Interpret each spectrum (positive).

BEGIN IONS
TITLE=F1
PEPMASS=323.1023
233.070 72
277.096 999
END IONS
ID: Reads as metal adduct ion. Estimated probability 0.70. CE 20.

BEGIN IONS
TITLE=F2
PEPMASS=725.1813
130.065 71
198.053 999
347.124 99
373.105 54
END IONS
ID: Tentative composition C32H34N2NaO16+. A better scan would help confirm this. Estimated probability 0.83. CE 40.
Peak assignments: 130.065 C9H8N+ | 198.053 C10H9NNaO2+ | 347.124 C17H19N2O6+
Structure candidates for C16H17NO8 [2M+Na]+, most likely first: Indolylacetylglucuronide, O=C(Cc1c[nH]c2ccccc12)OC1OC(C(=O)O)C(O)C(O)C1O (0.26) | not listed (0.74)

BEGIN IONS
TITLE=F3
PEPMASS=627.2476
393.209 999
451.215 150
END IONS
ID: Ion C24H44NaO17+, likely [M+Na]+ of C24H44O17; structure open. Another ion of the same compound would help confirm this. Estimated probability 0.74. CE 60.
Peak assignments: 393.209 C16H34NaO9+ | 451.215 C18H36NaO11+

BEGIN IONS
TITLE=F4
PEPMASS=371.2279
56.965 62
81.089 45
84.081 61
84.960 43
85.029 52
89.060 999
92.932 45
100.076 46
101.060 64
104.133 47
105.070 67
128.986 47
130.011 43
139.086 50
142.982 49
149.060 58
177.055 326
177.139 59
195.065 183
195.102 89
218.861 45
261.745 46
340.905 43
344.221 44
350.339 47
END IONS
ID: Tentative composition C16H35O9+. Estimated probability 0.54. CE 50.
Peak assignments: 85.029 C4H5O2+ | 89.060 C4H9O2+ | 101.060 C5H9O2+ | 105.070 C8H9+ | 142.982 CH3O8+ | 149.060 C9H9O2+ | 177.055 C10H9O3+ | 195.065 C10H11O4+ | 195.102 C11H15O3+

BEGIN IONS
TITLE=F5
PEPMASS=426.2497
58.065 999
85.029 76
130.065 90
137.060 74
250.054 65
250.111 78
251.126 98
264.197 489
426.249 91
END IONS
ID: Tentative composition C22H36NO7+. Estimated probability 0.67. CE 30.
Peak assignments: 58.065 C3H8N+ | 85.029 C4H5O2+ | 130.065 C9H8N+ | 137.060 C8H9O2+ | 264.197 C16H26NO2+ | 426.249 C22H36NO7+ (precursor)

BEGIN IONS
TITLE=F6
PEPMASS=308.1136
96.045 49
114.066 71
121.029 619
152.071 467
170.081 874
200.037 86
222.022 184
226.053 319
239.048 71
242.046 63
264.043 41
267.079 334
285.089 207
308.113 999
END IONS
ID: Fragments with one fitting formula: 170.081 C8H12NO3+, 152.071 C8H10NO2+, 114.066 C4H8N3O+, 96.045 C5H6NO+. CE 20.

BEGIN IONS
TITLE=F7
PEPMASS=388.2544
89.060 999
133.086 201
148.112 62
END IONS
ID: Likely Octaethylene glycol, OCCOCCOCCOCCOCCOCCOCCOCCO (C16H34O9, [M+NH4]+). Likely class: Organooxygen compounds. Estimated probability 0.87. CE 40.
Peak assignments: 89.060 C4H9O2+ from *CCOCCO | 133.086 C6H13O3+ from *CCOCCOCCO
Structure candidates for C16H34O9 [M+NH4]+, most likely first: Octaethylene glycol, OCCOCCOCCOCCOCCOCCOCCOCCO (0.87) | not listed (0.13)

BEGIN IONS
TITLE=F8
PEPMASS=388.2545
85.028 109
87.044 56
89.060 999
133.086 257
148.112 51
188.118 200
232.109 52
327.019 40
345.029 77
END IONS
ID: Likely Octaethylene glycol, OCCOCCOCCOCCOCCOCCOCCOCCO (C16H34O9, [M+NH4]+). Estimated probability 0.85. CE 40.
Peak assignments: 85.028 C4H5O2+ | 87.044 C4H7O2+ | 89.060 C4H9O2+ from *CCOCCO | 133.086 C6H13O3+ from *CCOCCOCCO
Structure candidates for C16H34O9 [M+NH4]+, most likely first: Octaethylene glycol, OCCOCCOCCOCCOCCOCCOCCOCCO (0.85) | not listed (0.15)

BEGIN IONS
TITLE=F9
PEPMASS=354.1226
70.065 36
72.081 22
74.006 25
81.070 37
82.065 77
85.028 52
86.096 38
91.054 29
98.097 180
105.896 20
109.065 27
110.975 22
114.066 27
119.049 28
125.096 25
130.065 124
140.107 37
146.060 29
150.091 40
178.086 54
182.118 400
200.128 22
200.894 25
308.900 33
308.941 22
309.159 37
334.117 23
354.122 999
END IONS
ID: Candidate ion formulas, none certain: C13H24NO8S+ 0.29. Fragments with one fitting formula: 150.091 C9H12NO+, 140.107 C8H14NO+, 130.065 C9H8N+, 125.096 C8H13O+, 114.066 C4H8N3O+, 109.065 C7H9O+, 98.097 C6H12N+, 91.054 C7H7+, 86.096 C5H12N+, 85.028 C4H5O2+, 82.065 C5H8N+, 81.070 C6H9+, 72.081 C4H10N+, 70.065 C4H8N+. Often a marker: 130.065 (indole methylene); isomers are possible. CE 40.

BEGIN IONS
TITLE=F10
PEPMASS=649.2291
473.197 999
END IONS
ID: Candidate ion formulas, none certain: C27H41N2O14S+ 0.10. Mass differences fit C6H8O6 to 473.197. CE 40.

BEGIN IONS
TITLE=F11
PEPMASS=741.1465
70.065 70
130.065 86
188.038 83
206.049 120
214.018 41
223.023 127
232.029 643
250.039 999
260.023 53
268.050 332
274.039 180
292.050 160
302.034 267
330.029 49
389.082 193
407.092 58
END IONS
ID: Fragments with one fitting formula: 130.065 C9H8N+, 70.065 C4H8N+. CE 40.

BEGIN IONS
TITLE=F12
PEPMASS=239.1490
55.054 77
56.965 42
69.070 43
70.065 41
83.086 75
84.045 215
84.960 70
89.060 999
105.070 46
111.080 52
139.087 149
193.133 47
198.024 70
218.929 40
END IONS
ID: [M+H]+ of C10H22O6; a weak lead is pentaethylene glycol, OCCOCCOCCOCCOCCO or something close to it. Estimated probability 0.57. CE 40.
Peak assignments: 55.054 C4H7+ | 69.070 C5H9+ | 83.086 C6H11+ | 89.060 C4H9O2+ | 105.070 C8H9+ | 111.080 C7H11O+
Structure candidates for C10H22O6 [M+H]+, most likely first: pentaethylene glycol, OCCOCCOCCOCCOCCO (0.43) | not listed (0.57)

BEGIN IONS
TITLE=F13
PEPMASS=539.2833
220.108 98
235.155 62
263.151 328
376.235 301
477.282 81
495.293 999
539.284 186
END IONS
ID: Mass differences fit CO2 to 495.293. CE 15.

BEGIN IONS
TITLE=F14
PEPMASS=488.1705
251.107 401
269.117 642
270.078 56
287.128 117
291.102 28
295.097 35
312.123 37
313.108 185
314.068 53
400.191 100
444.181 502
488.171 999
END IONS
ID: Candidate ion formulas, none certain: C28H26NO7+ 0.78; C20H30N3O9S+ 0.20. If right, neutral C28H25NO7, [M+H]+. Assuming C28H26NO7+: fragment formulas: 444.181 C27H26NO5+, 400.191 C26H26NO3+, 313.108 C18H17O5+, 312.123 C18H18NO4+, 295.097 C18H15O4+, 291.102 C19H15O3+, 287.128 C17H19O4+, 269.117 C17H17O3+, 251.107 C17H15O2+. Mass differences fit CO2 to 444.181. CE 20.

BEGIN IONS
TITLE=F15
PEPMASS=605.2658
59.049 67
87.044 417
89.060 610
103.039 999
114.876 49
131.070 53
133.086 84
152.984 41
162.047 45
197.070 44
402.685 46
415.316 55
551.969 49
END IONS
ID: Tentative composition C24H45O17+. Another ion of the same compound would help confirm this. Estimated probability 0.78. CE 50.
Peak assignments: 59.049 C3H7O+ | 87.044 C4H7O2+ | 89.060 C4H9O2+ | 103.039 C4H7O3+ | 131.070 C6H11O3+ | 133.086 C6H13O3+

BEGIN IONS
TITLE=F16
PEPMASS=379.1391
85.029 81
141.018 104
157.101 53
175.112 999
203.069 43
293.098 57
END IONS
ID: Fragments with one fitting formula: 157.101 C12H13+, 141.018 C6H5O4+, 85.029 C4H5O2+. CE 30.

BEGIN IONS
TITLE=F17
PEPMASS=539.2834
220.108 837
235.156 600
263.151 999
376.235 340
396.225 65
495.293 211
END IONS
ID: Mass differences fit CO2 to 495.293. CE 25.

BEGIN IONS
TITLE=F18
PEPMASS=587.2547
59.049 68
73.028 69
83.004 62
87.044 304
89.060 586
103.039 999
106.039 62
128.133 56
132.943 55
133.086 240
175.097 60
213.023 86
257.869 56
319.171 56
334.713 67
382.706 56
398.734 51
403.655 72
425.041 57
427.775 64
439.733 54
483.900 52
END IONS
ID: Fragments with one fitting formula: 133.086 C6H13O3+, 103.039 C4H7O3+, 89.060 C4H9O2+, 87.044 C4H7O2+, 73.028 C3H5O2+, 59.049 C3H7O+. Often a marker: 133.086 (polyethylene glycol unit), 89.060 (polyethylene glycol unit); isomers are possible. CE 40.

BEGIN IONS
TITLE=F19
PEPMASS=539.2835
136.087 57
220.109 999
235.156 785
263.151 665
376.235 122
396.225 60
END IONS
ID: Candidate ion formulas, none certain: C24H39N6O8+ 0.15. Fragments with one fitting formula: 136.087 C7H10N3+. CE 30.

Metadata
Species named by the depositors: Homo sapiens
Title: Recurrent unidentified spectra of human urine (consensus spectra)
